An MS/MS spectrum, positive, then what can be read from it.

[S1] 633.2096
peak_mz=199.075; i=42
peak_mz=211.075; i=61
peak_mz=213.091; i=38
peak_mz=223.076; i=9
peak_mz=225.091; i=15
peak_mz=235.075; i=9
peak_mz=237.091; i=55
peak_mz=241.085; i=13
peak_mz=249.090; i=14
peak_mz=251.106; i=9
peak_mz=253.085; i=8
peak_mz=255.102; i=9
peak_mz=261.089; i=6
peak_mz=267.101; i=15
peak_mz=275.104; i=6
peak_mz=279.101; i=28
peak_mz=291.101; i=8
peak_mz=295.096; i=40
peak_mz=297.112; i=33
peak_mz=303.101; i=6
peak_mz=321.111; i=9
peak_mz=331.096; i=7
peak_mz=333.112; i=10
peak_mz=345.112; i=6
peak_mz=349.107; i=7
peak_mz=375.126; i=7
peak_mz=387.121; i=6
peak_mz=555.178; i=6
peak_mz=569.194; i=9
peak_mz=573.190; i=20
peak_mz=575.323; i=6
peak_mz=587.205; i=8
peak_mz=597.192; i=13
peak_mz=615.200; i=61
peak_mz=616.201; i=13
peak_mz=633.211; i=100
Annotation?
Neutral losses: H2O to 615.200, CH2O2 to 587.205, C2H4O2 to 573.190, CH2O2 + H2O to 569.194. Ranked ion formulas (unconfirmed): C38H33O9+ (score 0.38, explains 96%); C36H34NaO9+ (score 0.23, explains 92%). Elutes at 284 s.

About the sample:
Source given for the study: built environment
Instrument: Q Exactive
Preparation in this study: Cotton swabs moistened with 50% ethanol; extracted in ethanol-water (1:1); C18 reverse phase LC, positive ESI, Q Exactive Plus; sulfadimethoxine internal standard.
Sample metadata: method: C18 positive ESI Q Exactive Plus; extract: 50% ethanol
Study: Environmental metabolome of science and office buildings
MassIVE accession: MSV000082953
